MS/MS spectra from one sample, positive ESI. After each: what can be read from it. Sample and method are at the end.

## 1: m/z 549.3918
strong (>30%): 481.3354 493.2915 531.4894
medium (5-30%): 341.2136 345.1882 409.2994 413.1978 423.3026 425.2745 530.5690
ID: Ion formula probably C36H53O4+. A better scan would help confirm this. Observed at 16.6 min.

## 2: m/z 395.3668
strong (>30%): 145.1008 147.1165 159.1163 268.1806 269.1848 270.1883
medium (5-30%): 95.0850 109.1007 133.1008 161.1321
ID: Low-mass fragments fit 161.1321 C12H17+, 159.1163 C12H15+, 147.1165 C11H15+, 145.1008 C11H13+, 133.1008 C10H13+, 109.1007 C8H13+, 95.0850 C7H11+. Observed at 16.6 min.

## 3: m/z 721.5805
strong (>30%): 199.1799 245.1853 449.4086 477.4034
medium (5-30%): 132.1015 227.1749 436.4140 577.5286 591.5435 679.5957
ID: Low-mass fragments fit 132.1015 C6H14NO2+. Candidate ion formulas, none certain: C41H77N4O6+ 0.08. Observed at 16.7 min.

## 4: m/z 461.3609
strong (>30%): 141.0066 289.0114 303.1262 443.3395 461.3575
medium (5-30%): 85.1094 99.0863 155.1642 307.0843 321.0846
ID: Composition C29H49O4+; not identified further. A better scan would help confirm this. Some main peaks are unassigned, so the spectrum may be mixed. Observed at 16.8 min.

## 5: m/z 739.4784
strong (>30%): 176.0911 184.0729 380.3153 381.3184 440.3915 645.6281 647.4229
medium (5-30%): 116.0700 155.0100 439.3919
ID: Low-mass fragments fit 116.0700 C5H10NO2+. Observed at 16.8 min.

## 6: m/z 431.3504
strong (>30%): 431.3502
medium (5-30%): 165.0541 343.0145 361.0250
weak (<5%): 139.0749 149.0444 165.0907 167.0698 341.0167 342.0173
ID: Ion formula probably C28H47O3+. This spectrum alone may not be enough to confirm it. Observed at 16.8 min.

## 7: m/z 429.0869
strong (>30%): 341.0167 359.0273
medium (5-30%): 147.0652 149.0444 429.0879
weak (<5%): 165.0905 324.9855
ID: Reads as siloxane background ion. Estimated probability 0.95. Observed at 16.8 min.

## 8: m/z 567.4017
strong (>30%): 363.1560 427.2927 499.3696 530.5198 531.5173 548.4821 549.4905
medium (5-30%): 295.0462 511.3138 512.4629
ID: Composition C36H55O5+; not identified further. A better scan would help confirm this. Some main peaks are unassigned, so the spectrum may be mixed. Observed at 16.9 min.

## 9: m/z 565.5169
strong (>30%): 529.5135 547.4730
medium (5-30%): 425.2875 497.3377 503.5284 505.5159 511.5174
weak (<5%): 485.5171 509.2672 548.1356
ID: Ion formula probably C36H69O4+. Some main peaks are unassigned, so the spectrum may be mixed. Observed at 16.9 min.

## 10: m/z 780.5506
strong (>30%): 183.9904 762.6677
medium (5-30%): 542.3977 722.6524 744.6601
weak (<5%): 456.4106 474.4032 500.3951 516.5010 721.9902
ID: Composition C44H79NO8P+; not identified further. A better scan would help confirm this. Observed at 16.9 min.

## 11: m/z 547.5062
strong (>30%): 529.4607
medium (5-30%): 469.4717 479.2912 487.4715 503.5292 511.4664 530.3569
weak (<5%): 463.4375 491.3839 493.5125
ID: Ion formula probably C36H67O3+. A better scan would help confirm this. Some main peaks are unassigned, so the spectrum may be mixed. Observed at 16.9 min.

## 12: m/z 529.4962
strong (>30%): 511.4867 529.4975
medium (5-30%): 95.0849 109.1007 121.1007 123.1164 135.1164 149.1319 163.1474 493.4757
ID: Ion formula probably C36H65O2+. Estimated probability 0.78. Observed at 16.9 min.
Assigned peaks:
  529.4975 C36H65O2+ (precursor)
  511.4867 C36H63O+ (H2O lost)
  493.4757 C36H61+ (2 H2O lost)
  163.1474 C12H19+
  149.1319 C11H17+
  135.1164 C10H15+
  123.1164 C9H15+
  121.1007 C9H13+
  109.1007 C8H13+
  95.0849 C7H11+

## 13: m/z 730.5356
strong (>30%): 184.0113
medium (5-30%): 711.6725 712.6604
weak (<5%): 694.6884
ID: Ion formula probably C40H77NO8P+. A better scan would help confirm this. Some main peaks are unassigned, so the spectrum may be mixed. Observed at 16.9 min.

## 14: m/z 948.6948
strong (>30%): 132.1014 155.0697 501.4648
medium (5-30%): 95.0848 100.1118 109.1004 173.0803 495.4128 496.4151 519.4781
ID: Low-mass fragments fit 155.0697 C8H11O3+, 132.1014 C6H14NO2+, 109.1004 C8H13+, 100.1118 C6H14N+, 95.0848 C7H11+. Observed at 17.0 min.

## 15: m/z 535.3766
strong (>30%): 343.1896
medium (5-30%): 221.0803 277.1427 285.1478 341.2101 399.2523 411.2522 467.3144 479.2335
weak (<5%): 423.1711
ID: Ion formula probably C35H51O4+. Likely class: Prenol lipids. Estimated probability 0.76. Observed at 17.0 min.
Assigned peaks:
  467.3144 C30H43O4+ (C5H8 lost)
  411.2522 C26H35O4+
  399.2523 C25H35O4+
  343.1896 C21H27O4+
  341.2101 C22H29O3+
  285.1478 C18H21O3+
  277.1427 C16H21O4+
  221.0803 C12H13O4+

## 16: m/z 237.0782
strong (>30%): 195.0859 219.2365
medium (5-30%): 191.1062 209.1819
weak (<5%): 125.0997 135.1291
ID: Ion formula probably C12H14ClN2O+. A better scan would help confirm this. Some main peaks are unassigned, so the spectrum may be mixed. Observed at 17.1 min.

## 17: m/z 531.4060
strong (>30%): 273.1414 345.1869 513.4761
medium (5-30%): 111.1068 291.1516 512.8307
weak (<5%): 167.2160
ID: Ion formula probably C30H59O5S+. A better scan would help confirm this. Some main peaks are unassigned, so the spectrum may be mixed. Observed at 17.2 min.

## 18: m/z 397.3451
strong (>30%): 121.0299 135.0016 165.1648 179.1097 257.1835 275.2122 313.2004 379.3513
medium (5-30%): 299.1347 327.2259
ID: Composition C28H45O+; not identified further. A better scan would help confirm this. Some main peaks are unassigned, so the spectrum may be mixed. Observed at 17.2 min.

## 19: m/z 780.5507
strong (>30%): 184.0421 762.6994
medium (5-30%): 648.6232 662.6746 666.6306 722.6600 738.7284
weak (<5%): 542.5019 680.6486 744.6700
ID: Ion formula probably C44H79NO8P+. Likely class: Glycerophospholipids. Estimated probability 0.74. Observed at 17.3 min.

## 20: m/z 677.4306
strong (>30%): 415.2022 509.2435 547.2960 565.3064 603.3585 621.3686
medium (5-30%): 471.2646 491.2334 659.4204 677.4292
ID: Ion formula probably C42H62O5P+. Estimated probability 0.51. Observed at 17.3 min.
Assigned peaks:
  677.4292 C42H62O5P+ (precursor)
  659.4204 C42H60O4P+ (H2O lost)
  621.3686 C38H54O5P+ (C4H8 lost)
  603.3585 C38H52O4P+ (C4H10O lost)
  565.3064 C34H46O5P+
  547.2960 C34H44O4P+
  509.2435 C30H38O5P+
  491.2334 C30H36O4P+
  471.2646 C28H40O4P+
  415.2022 C24H32O4P+

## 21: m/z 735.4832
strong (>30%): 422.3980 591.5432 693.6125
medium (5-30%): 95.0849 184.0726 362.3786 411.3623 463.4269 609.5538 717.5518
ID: Low-mass fragments fit 95.0849 C7H11+. Observed at 17.3 min.

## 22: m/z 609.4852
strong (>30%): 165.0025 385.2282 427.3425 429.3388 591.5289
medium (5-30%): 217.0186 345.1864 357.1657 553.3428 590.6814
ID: Ion formula probably C40H65O4+. Some main peaks are unassigned, so the spectrum may be mixed. Observed at 17.3 min.

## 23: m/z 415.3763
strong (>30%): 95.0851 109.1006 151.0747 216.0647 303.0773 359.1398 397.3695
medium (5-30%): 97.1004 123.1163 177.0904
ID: Ion C25H51O4+, likely [M+H]+ of C25H50O4; structure open. Observed at 17.3 min.

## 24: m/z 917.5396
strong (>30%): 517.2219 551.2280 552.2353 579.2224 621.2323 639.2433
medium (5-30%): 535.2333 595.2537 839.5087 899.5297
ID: Losses from the precursor: H2O to 899.5297. Observed at 17.3 min.

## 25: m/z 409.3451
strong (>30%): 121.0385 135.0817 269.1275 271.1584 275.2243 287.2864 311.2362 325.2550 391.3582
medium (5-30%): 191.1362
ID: Composition C29H45O+; not identified further. A better scan would help confirm this. Some main peaks are unassigned, so the spectrum may be mixed. Observed at 17.4 min.

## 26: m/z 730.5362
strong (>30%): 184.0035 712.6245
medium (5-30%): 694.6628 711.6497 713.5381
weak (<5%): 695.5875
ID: Ion formula probably C40H77NO8P+. A better scan would help confirm this. Observed at 17.4 min.

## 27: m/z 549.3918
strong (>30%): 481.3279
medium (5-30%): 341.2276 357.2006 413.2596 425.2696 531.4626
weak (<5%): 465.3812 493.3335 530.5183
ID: Ion formula probably C36H53O4+. Likely class: Prenol lipids. A better scan would help confirm this. Estimated probability 0.78. Observed at 17.4 min.
Assigned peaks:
  481.3279 C31H45O4+ (C5H8 lost)

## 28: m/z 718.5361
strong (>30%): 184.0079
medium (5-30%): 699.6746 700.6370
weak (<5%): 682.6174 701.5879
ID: Ion formula probably C39H77NO8P+. A better scan would help confirm this. Observed at 17.4 min.

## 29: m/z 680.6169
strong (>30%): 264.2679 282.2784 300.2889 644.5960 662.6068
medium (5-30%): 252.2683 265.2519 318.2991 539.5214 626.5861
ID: Probably Cer 42:2;O4, C42H81NO5, as [M+H]+. Estimated probability 0.78. Observed at 17.5 min.
Assigned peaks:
  662.6068 C42H80NO4+ (H2O lost)
  644.5960 C42H78NO3+ (2 H2O lost)
  626.5861 C42H76NO2+ (3 H2O lost)
  318.2991 C18H40NO3+
  300.2889 C18H38NO2+
  282.2784 C18H36NO+
  265.2519 C18H33O+
  264.2679 C18H34N+
  252.2683 C17H34N+

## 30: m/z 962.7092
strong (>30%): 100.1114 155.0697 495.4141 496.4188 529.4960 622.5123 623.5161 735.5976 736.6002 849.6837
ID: Low-mass fragments fit 155.0697 C8H11O3+, 100.1114 C6H14N+. Observed at 17.5 min.

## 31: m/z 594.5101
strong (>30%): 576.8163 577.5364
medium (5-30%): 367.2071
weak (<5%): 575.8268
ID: Reads as inorganic or metal-containing ion. Estimated probability 0.65. Observed at 17.6 min.

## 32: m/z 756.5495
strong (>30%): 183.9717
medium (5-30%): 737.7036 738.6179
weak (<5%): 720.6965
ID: Composition C42H79NO8P+; not identified further. A better scan would help confirm this. Some main peaks are unassigned, so the spectrum may be mixed. Observed at 17.6 min.

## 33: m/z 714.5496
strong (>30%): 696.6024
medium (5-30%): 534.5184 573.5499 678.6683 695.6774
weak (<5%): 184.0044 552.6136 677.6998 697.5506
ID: Ion formula probably C40H76NO9+. A better scan would help confirm this. Some main peaks are unassigned, so the spectrum may be mixed. Observed at 17.7 min.

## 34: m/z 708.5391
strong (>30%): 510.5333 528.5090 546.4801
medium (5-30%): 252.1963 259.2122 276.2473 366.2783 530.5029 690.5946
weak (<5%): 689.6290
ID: Composition C41H74NO8+; not identified further. A better scan would help confirm this. Estimated probability 0.96. Observed at 17.7 min.
Assigned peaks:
  546.4801 C39H62O+•
  530.5029 C36H66O2+•
  366.2783 C25H36NO+

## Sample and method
Source given for the study: soil microbial community
Acquired on: LTQ Orbitrap Velos Pro
Study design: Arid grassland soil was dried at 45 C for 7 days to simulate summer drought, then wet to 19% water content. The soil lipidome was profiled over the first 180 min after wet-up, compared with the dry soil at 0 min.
Time: 10 min after wet-up
Method: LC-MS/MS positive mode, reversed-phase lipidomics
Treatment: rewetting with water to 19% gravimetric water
Material: arid grassland soil
Title: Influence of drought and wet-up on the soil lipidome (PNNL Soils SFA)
